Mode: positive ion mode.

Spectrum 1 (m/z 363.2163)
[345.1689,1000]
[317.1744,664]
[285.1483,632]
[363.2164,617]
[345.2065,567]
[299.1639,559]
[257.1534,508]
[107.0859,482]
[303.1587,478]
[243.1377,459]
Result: Likely formula C21H30O5 ([M+H]+, ion C21H31O5+). Observed at 8.1 min.
Peak assignments: 107.0859 C8H11+; 243.1377 C16H19O2+; 257.1534 C17H21O2+; 285.1483 C18H21O3+ (C3H10O2 lost); 299.1639 C19H23O3+ (C2H8O2 lost); 303.1587 C18H23O4+ (C3H8O lost); 317.1744 C19H25O4+ (C2H6O lost); 345.2065 C21H29O4+ (H2O lost); 363.2164 C21H31O5+ precursor
Ranked candidates for C21H30O5 [M+H]+: 17,21-dihydroxy-5beta-pregnane-3,11,20-trione, CC12CCC(=O)CC1CCC1C2C(=O)CC2(C)C1CCC2(O)C(=O)CO: 0.18; other: 0.82

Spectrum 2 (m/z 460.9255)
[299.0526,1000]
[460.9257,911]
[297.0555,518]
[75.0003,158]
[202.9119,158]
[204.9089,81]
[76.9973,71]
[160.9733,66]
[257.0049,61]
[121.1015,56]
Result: Unassigned. Observed at 8.3 min.

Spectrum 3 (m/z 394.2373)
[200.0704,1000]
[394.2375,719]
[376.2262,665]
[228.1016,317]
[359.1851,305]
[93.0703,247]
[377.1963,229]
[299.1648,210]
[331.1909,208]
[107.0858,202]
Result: Tentative composition C25H32NO3+. Observed at 9.0 min.
Peak assignments: 93.0703 C7H9+; 107.0858 C8H11+; 200.0704 C12H10NO2+; 228.1016 C14H14NO2+; 299.1648 C19H23O3+ (C6H9N lost); 394.2375 C25H32NO3+ precursor

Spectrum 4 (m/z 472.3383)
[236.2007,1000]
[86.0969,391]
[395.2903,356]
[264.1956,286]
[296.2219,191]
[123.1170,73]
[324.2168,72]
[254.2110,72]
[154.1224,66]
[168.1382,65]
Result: Tentative composition C24H46N3O6+. Another ion of the same compound would help confirm this. Observed at 9.4 min.
Peak assignments: 86.0969 C5H12N+; 123.1170 C9H15+; 154.1224 C9H16NO+; 168.1382 C10H18NO+; 236.2007 C15H26NO+; 254.2110 C15H28NO2+; 264.1956 C16H26NO2+; 296.2219 C17H30NO3+; 324.2168 C18H30NO4+; 395.2903 C22H39N2O4+ (C2H7NO2 lost)

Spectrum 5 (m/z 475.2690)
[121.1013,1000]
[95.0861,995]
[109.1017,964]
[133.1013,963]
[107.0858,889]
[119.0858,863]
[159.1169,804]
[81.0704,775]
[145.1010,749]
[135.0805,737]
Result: Tentative composition C27H39O7+. Another ion of the same compound would help confirm this. Observed at 9.5 min.
Peak assignments: 81.0704 C6H9+; 95.0861 C7H11+; 107.0858 C8H11+; 109.1017 C8H13+; 119.0858 C9H11+

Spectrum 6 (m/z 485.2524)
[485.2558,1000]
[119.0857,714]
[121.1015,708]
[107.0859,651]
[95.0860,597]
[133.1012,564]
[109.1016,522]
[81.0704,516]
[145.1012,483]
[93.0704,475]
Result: Likely formula C28H36O7 ([M+H]+, ion C28H37O7+). Observed at 9.7 min.
Peak assignments: 81.0704 C6H9+; 93.0704 C7H9+; 95.0860 C7H11+; 107.0859 C8H11+; 109.1016 C8H13+; 119.0857 C9H11+; 485.2558 C28H37O7+ precursor

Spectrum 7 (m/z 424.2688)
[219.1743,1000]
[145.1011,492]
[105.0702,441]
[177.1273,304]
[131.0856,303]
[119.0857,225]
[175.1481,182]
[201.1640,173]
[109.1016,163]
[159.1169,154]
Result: Ranked ion formulas (unconfirmed): C23H38NO6+ (89% of fragment height). If C23H38NO6+: main product ions: 219.1743 C15H23O+, 201.1640 C15H21+, 177.1273 C12H17O+, 175.1481 C13H19+, 131.0856 C10H11+, 119.0857 C9H11+, 109.1016 C8H13+, 105.0702 C8H9+. Observed at 10.0 min.

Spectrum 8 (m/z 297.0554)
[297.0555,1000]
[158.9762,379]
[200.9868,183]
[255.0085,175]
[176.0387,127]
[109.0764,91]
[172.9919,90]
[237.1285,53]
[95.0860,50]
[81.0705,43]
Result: Likely imazalil, C=CCOC(Cn1ccnc1)c1ccc(Cl)cc1Cl or a close isomer (C14H14Cl2N2O, [M+H]+). This scan alone may not settle the call. Observed at 10.2 min.
Peak assignments: 81.0705 C6H9+; 95.0860 C7H11+; 109.0764 C6H9N2+; 158.9762 C7H5Cl2+; 172.9919 C8H7Cl2+; 176.0387 C11H9Cl+•; 200.9868 C9H7Cl2O+ (C5H8N2 lost); 255.0085 C11H9Cl2N2O+ (C3H6 lost); 297.0555 C14H15Cl2N2O+ precursor
Ranked candidates for C14H14Cl2N2O [M+H]+: imazalil, C=CCOC(Cn1ccnc1)c1ccc(Cl)cc1Cl: 0.38; other: 0.62

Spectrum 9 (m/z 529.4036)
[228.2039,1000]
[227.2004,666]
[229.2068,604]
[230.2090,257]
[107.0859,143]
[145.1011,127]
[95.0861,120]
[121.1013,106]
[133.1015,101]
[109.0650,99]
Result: By mass alone: 109.0650 C7H9O+, 107.0859 C8H11+. Observed at 10.5 min.

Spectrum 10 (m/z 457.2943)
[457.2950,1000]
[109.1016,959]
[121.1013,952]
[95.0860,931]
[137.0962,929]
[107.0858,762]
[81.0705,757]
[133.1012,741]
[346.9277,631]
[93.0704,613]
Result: Tentative composition C28H41O5+. Observed at 10.7 min.
Peak assignments: 81.0705 C6H9+; 93.0704 C7H9+; 95.0860 C7H11+; 107.0858 C8H11+; 109.1016 C8H13+; 137.0962 C9H13O+; 457.2950 C28H41O5+ precursor
Ranked candidates: CC(=O)OC1CC2C(C)(C)C(=O)C=CC2(C)C2CCC3(C)C(=CCC3C(CO)CC=O)C12C as [M+H]+: 0.08; Ambruticin, CCC1OC(C(C)=CC(C)C=CC2C(C)C2C=CC2OC(CC(=O)O)CC(O)C2O)CC=C1C as [M+H-H2O]+: 0.04; other: 0.88

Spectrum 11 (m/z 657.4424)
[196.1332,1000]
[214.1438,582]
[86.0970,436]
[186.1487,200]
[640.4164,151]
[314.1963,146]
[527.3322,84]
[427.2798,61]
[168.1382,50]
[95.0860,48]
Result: Likely Enniatin B, CC(C)C1OC(=O)C(C(C)C)N(C)C(=O)C(C(C)C)OC(=O)C(C(C)C)N(C)C(=O)C(C(C)C)OC(=O)C(C(C)C)N(C)C1=O (C33H57N3O9, [M+NH4]+). Observed at 10.7 min.
Peak assignments: 86.0970 C5H12N+; 95.0860 C7H11+; 168.1382 C10H18NO+; 186.1487 C10H20NO2+; 196.1332 C11H18NO2+; 214.1438 C11H20NO3+; 314.1963 C16H28NO5+; 427.2798 C22H39N2O6+; 527.3322 C27H47N2O8+; 640.4164 C33H58N3O9+ (NH3 lost)
Ranked candidates for C33H57N3O9 [M+NH4]+: Enniatin B, CC(C)C1OC(=O)C(C(C)C)N(C)C(=O)C(C(C)C)OC(=O)C(C(C)C)N(C)C(=O)C(C(C)C)OC(=O)C(C(C)C)N(C)C1=O: 0.88; other: 0.12

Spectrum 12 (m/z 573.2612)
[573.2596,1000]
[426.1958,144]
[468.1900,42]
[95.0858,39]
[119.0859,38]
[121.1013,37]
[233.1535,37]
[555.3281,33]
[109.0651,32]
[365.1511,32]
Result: Ranked ion formulas (unconfirmed): C31H42O8P+ (91% of fragment height). By mass alone: 119.0859 C9H11+, 109.0651 C7H9O+, 95.0858 C7H11+. Observed at 10.8 min.

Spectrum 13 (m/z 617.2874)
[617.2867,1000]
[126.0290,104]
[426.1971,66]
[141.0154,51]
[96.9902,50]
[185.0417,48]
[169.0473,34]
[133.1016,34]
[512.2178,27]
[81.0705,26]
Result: Not annotated. Observed at 10.8 min.

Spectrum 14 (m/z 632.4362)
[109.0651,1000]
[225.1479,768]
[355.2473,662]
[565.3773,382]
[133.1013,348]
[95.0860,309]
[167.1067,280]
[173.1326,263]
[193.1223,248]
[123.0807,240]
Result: Tentative composition C33H62NO10+. Observed at 10.9 min.
Peak assignments: 95.0860 C7H11+; 109.0651 C7H9O+; 167.1067 C10H15O2+; 173.1326 C13H17+; 193.1223 C12H17O2+; 225.1479 C13H21O3+; 355.2473 C20H35O5+

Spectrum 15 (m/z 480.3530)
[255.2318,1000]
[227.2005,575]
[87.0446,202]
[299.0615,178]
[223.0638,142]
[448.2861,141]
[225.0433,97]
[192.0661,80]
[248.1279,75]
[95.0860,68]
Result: [M+NH4]+ of C24H46O8; a weak lead is CCCCCCCCCCCC(=O)OCCOCCOCCOCCOCCOC(C)=O or something close to it. This scan alone may not settle the call. Observed at 10.9 min.
Peak assignments: 87.0446 C4H7O2+; 95.0860 C7H11+; 192.0661 C10H10NO3+; 227.2005 C14H27O2+; 248.1279 C14H18NO3+; 255.2318 C16H31O2+
Ranked candidates for C24H46O8 [M+NH4]+: CCCCCCCCCCCC(=O)OCCOCCOCCOCCOCCOC(C)=O: 0.36; CCCCCCCCCCCC(=O)OCCOCCOCCOCCOCCC(=O)OC: 0.12; other: 0.52

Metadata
Source given for the study: environmental samples
Instrument: Q Exactive
Study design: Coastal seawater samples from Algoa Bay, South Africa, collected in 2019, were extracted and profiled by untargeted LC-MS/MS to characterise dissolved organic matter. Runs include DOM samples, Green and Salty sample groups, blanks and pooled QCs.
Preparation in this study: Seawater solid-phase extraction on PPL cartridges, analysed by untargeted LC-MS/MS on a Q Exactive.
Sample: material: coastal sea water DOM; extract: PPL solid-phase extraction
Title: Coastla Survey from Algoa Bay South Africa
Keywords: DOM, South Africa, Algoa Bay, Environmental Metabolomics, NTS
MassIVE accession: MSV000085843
